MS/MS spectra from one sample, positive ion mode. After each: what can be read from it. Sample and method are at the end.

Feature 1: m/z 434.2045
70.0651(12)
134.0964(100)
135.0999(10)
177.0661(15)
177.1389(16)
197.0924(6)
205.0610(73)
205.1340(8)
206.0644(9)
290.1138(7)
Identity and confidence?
Fragments with one fitting formula: 134.0964 C9H12N+, 70.0651 C4H8N+. Formula: undetermined. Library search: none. Elutes at 995 s.

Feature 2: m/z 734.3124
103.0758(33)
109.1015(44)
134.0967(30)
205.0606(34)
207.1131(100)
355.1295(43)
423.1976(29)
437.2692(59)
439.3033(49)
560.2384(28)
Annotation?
Fragments with one fitting formula: 134.0967 C9H12N+, 109.1015 C8H13+, 103.0758 C5H11O2+. Formula: undetermined. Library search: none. Elutes at 991 s.

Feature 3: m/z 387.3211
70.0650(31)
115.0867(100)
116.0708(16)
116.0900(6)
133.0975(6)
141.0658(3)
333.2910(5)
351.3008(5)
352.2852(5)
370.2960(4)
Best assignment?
Tentatively 3-hydroxyhexadecanoyl ornithine, CCCCCCCCCCCCCC(O)CC(=O)NC(CCCN)C(=O)O or a related isomer (C21H42N2O4, [M+H]+). Likely class: Carboxylic acids and derivatives. (p = 0.55). Elutes at 1006 s.
Ranked candidates for C21H42N2O4 [M+H]+: 3-hydroxyhexadecanoyl ornithine, CCCCCCCCCCCCCC(O)CC(=O)NC(CCCN)C(=O)O: 0.55; something else: 0.45
Peak assignments: m/z 370.2960 C21H40NO4+ (NH3 lost); m/z 352.2852 C21H38NO3+ (H2O + NH3 lost); m/z 351.3008 C21H39N2O2+ (2 H2O lost); m/z 333.2910 C21H37N2O+ (3 H2O lost); m/z 133.0975 C5H13N2O2+; m/z 116.0708 C5H10NO2+; m/z 115.0867 C5H11N2O+; m/z 70.0650 C4H8N+

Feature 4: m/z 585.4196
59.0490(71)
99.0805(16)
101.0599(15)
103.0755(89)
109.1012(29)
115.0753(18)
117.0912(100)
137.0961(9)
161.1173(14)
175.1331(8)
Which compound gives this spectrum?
C29H61O11+; most likely C29H60O11 as [M+H]+. No structure assigned. (p = 0.82). Elutes at 1010 s.
Ranked candidates for C29H60O11 [M+H]+: CCOCC(O)COC(C)COC(C)COC(C)COC(C)COC(C)COC(C)COC(C)COC(C)CO: 0.16; CC(O)COC(C)COC(C)COC(C)COC(C)COC(C)COC(C)COC(C)COC(C)COCCO (in silico): 0.09; CC(CO)OCC(C)OCC(C)OCC(C)OCC(C)OCC(C)OCC(C)OCC(C)OCC(C)OCCO (in silico): 0.03; something else: 0.72
Peak assignments: m/z 175.1331 C9H19O3+; m/z 161.1173 C8H17O3+; m/z 137.0961 C9H13O+; m/z 117.0912 C6H13O2+; m/z 115.0753 C6H11O2+; m/z 109.1012 C8H13+; m/z 103.0755 C5H11O2+; m/z 101.0599 C5H9O2+; m/z 99.0805 C6H11O+; m/z 59.0490 C3H7O+

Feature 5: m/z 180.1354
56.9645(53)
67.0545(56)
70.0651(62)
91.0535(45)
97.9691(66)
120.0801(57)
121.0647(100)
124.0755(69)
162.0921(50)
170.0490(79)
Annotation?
Fragments with one fitting formula: 70.0651 C4H8N+. Formula: undetermined. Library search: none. Elutes at 986 s.

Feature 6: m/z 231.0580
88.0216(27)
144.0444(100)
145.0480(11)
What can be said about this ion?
[M+H]+ of C12H10N2OS; best candidate, uncertain: 3-(4,5-dihydro-1,3-thiazole-2-carbonyl)-1H-indole, O=C(C1=NCCS1)c1c[nH]c2ccccc12. Likely class: Indoles and derivatives. (p = 0.56). Elutes at 985 s.
Ranked candidates for C12H10N2OS [M+H]+: 3-(4,5-dihydro-1,3-thiazole-2-carbonyl)-1H-indole, O=C(C1=NCCS1)c1c[nH]c2ccccc12: 0.56; something else: 0.44
Peak assignments: m/z 144.0444 C9H6NO+ (C3H5NS lost); m/z 88.0216 C3H6NS+

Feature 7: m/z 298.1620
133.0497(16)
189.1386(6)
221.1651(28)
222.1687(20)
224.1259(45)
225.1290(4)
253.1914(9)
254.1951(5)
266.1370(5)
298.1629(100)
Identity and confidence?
Losses from the precursor: CH4O to 266.1370. Fragments with one fitting formula: 133.0497 C5H9O4+. Formula: undetermined. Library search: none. Elutes at 1023 s.

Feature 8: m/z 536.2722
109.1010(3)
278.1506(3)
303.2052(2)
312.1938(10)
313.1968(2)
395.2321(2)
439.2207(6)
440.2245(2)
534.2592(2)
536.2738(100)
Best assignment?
Fragments with one fitting formula: 109.1010 C8H13+. Formula: undetermined. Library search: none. Elutes at 1001 s.

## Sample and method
Organism: Streptomyces
MS platform: maXis
Preparation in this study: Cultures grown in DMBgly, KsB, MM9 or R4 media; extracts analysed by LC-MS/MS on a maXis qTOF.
Strain: SW4
Medium: R4
Dataset: Dataset Creation from GNPS Molcular Networking - Pseudomonas, streptomycetes, and Nocardia spp.
Keywords: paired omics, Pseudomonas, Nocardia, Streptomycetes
